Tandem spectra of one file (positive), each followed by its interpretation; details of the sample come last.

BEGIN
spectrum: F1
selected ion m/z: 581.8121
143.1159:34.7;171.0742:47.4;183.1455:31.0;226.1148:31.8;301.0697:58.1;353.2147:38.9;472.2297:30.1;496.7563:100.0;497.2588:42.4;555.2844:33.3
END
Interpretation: Fragments with one fitting formula: 171.0742 C7H11N2O3+. Observed at 188 s.

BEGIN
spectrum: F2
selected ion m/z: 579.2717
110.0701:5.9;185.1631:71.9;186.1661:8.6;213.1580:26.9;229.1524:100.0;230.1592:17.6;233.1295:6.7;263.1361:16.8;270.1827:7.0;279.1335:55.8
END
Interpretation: Fragments with one fitting formula: 110.0701 C5H8N3+. Observed at 247 s.

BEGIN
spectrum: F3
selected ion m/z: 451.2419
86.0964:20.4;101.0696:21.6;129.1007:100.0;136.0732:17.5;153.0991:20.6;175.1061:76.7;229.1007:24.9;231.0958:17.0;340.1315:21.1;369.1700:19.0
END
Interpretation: Fragments with one fitting formula: 101.0696 C4H9N2O+, 86.0964 C5H12N+. Observed at 201 s.

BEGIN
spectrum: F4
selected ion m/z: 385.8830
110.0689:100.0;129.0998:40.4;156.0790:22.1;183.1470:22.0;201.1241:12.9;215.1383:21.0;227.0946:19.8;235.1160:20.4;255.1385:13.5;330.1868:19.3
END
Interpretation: Fragments with one fitting formula: 156.0790 C11H10N+. Observed at 175 s.

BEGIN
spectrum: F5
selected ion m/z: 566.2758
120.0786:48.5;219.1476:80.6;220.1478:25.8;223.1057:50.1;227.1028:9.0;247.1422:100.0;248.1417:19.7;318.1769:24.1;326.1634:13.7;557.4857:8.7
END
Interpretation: Unassigned. Observed at 276 s.

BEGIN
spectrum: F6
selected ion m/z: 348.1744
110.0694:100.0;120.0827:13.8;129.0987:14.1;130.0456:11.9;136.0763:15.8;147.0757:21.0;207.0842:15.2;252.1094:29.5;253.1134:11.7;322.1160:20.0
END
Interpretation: Fragments with one fitting formula: 110.0694 C5H8N3+. Observed at 164 s.

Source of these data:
Organism: Mus musculus
MS platform: maXis
Preparation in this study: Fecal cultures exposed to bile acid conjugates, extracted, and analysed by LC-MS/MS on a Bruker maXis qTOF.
Method: LC-MS maXis
Treatment: Phe-conjugated bile acid
Material: fecal culture
Dose: 5 uM
Project: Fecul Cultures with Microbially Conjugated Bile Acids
